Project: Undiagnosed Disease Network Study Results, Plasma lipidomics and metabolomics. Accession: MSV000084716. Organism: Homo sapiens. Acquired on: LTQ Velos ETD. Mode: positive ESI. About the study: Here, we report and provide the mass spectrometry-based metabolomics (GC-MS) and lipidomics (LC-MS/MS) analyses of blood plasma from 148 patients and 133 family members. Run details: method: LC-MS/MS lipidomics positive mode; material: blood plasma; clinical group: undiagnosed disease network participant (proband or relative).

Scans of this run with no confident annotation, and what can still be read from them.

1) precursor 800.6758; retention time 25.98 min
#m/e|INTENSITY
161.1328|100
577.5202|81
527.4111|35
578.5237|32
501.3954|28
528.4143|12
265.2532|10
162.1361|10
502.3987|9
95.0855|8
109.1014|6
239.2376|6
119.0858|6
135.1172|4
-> Tentative composition C50H90NO6+.
Assigned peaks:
95.0855 = C7H11+
109.1014 = C8H13+
119.0858 = C9H11+
135.1172 = C10H15+
161.1328 = C12H17+
239.2376 = C16H31O+
265.2532 = C18H33O+
501.3954 = C32H53O4+
527.4111 = C34H55O4+
577.5202 = C37H69O4+

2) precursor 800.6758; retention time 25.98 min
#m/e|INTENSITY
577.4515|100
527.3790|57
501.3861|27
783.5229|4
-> The ion is C50H90NO6+. A better scan would help confirm this.

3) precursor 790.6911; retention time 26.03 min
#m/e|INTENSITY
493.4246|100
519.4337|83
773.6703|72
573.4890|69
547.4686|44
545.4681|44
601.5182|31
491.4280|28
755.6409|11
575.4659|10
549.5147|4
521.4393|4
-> C49H92NO6+; most likely C49H88O6 as [M+NH4]+. No structure assigned.

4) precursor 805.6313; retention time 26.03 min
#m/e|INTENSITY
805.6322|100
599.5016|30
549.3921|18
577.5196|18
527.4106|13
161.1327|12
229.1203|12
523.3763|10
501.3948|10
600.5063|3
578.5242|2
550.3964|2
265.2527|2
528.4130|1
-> Tentative composition C50H86NaO6+.
Assigned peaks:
161.1327 = C12H17+
229.1203 = C13H18NaO2+
265.2527 = C18H33O+
501.3948 = C32H53O4+
523.3763 = C32H52NaO4+
527.4106 = C34H55O4+
549.3921 = C34H54NaO4+
577.5196 = C37H69O4+
599.5016 = C37H68NaO4+
805.6322 = C50H86NaO6+ (precursor)

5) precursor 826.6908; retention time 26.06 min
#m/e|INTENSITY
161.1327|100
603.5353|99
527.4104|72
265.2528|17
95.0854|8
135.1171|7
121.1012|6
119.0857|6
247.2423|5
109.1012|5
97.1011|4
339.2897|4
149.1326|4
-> Tentative composition C52H92NO6+.
Assigned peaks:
95.0854 = C7H11+
97.1011 = C7H13+
109.1012 = C8H13+
119.0857 = C9H11+
121.1012 = C9H13+
135.1171 = C10H15+
161.1327 = C12H17+
247.2423 = C18H31+
265.2528 = C18H33O+
339.2897 = C21H39O3+
527.4104 = C34H55O4+
603.5353 = C39H71O4+

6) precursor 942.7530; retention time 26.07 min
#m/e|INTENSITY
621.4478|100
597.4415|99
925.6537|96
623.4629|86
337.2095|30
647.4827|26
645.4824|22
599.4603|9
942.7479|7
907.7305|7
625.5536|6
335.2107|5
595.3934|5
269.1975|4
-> Tentative composition C61H100NO6+.

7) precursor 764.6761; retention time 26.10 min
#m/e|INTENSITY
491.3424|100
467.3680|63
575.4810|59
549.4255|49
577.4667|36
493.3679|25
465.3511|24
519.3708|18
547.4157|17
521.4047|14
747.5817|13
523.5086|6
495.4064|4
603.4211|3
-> The ion is C47H90NO6+. A better scan would help confirm this. Much of the strong signal is not assigned to this ion.

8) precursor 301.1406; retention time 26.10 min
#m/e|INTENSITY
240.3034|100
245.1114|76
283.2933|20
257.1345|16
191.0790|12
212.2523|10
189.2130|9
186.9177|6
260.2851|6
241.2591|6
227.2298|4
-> Tentative composition C16H22NaO4+. A better scan would help confirm this. Much of the strong signal is not assigned to this ion.

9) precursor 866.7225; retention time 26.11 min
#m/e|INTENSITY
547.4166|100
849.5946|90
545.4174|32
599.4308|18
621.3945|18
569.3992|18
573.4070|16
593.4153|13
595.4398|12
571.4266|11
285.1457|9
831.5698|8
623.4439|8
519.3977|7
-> Tentative composition C55H96NO6+. Much of the strong signal is not assigned to this ion.

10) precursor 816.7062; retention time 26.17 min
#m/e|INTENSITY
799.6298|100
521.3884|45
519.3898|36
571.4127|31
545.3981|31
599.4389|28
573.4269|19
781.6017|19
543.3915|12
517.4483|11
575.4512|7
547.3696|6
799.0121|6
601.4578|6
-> Tentative composition C51H94NO6+. Much of the strong signal is not assigned to this ion.

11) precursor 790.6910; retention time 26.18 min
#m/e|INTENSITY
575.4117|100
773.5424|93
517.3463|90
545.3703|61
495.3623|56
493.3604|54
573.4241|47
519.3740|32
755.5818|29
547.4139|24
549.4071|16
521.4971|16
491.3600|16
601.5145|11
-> Tentative composition C49H92NO6+. Much of the strong signal is not assigned to this ion.

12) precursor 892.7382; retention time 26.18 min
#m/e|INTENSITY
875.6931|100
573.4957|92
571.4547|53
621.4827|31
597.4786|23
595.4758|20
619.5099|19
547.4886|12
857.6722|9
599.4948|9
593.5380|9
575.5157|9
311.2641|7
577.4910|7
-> The ion is C57H98NO6+.

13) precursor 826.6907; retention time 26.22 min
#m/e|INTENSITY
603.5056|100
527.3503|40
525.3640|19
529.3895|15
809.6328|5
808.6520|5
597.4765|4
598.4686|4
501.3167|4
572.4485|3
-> Tentative composition C50H93NNaO6+. Another ion of the same compound would help confirm this. Much of the strong signal is not assigned to this ion.

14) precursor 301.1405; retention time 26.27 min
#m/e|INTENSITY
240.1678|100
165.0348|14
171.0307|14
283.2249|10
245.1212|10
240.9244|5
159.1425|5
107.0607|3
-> The ion is C16H22NaO4+. Another ion of the same compound would help confirm this. Much of the strong signal is not assigned to this ion.

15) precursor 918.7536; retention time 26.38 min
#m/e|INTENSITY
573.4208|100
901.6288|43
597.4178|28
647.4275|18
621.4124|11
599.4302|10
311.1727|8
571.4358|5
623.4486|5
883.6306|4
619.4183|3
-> Tentative composition C59H100NO6+. A better scan would help confirm this.

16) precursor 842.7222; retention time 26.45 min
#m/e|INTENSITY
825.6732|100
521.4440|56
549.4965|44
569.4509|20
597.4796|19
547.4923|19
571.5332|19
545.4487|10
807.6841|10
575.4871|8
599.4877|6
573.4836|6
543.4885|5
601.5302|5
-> Tentative composition C53H96NO6+.

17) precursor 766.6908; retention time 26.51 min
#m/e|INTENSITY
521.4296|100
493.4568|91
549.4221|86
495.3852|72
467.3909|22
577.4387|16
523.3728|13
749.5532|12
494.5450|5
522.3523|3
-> Tentative composition C47H92NO6+. A better scan would help confirm this. Much of the strong signal is not assigned to this ion.

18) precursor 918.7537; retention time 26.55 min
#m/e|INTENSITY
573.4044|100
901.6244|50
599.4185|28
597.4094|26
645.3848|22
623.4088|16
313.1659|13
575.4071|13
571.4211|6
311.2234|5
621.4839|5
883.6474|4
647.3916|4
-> The ion is C59H100NO6+.

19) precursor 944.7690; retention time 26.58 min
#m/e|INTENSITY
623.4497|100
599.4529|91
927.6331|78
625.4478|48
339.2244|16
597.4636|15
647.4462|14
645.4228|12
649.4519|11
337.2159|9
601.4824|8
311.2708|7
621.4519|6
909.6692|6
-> Tentative composition C61H102NO6+. A better scan would help confirm this.

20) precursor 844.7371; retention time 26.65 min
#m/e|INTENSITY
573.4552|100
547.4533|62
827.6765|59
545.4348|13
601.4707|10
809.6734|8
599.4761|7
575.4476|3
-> Tentative composition C53H98NO6+. A better scan would help confirm this. Much of the strong signal is not assigned to this ion.

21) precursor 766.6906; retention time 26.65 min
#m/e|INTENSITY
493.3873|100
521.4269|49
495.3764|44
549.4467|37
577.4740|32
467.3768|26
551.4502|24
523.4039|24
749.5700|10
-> Tentative composition C47H92NO6+. Much of the strong signal is not assigned to this ion.

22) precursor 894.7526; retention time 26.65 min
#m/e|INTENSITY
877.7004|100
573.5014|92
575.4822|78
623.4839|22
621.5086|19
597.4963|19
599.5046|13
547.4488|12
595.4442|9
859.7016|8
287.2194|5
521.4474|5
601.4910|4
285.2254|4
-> The ion is C57H100NO6+. A better scan would help confirm this.

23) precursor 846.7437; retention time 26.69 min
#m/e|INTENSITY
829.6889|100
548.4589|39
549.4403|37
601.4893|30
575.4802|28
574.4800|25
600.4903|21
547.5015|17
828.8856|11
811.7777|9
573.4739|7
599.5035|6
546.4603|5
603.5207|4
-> Tentative composition C53H98NO6+. What was isolated is the M+2 isotope of that ion.

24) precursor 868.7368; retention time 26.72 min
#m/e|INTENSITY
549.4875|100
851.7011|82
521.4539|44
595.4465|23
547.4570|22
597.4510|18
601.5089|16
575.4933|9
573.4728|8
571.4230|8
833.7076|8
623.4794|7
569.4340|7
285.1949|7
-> C55H98NO6+; most likely C55H94O6 as [M+NH4]+. No structure assigned.

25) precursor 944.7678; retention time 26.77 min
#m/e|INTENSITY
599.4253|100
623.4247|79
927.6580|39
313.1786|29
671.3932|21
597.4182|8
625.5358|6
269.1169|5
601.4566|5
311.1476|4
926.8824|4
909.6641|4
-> Tentative composition C61H102NO6+.

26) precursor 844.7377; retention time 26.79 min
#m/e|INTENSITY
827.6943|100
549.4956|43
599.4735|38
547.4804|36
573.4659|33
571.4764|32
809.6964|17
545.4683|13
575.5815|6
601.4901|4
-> The ion is C53H98NO6+.

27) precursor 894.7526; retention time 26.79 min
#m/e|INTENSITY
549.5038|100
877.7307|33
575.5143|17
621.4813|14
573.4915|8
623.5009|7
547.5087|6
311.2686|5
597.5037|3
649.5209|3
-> Tentative composition C57H100NO6+.
Assigned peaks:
547.5087 = C36H67O3+
549.5038 = C39H65O+
877.7307 = C57H97O6+ loss of NH3

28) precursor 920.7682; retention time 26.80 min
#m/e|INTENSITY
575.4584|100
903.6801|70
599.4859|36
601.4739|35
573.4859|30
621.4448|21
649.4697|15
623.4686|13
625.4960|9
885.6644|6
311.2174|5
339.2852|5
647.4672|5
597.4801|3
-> Tentative composition C59H102NO6+.

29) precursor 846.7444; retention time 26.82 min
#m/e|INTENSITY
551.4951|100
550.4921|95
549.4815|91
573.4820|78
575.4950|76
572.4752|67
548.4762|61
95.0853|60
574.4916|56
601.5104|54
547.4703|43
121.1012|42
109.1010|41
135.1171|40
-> The ion is C53H98NO6+. What was isolated is the M+2 isotope of that ion.
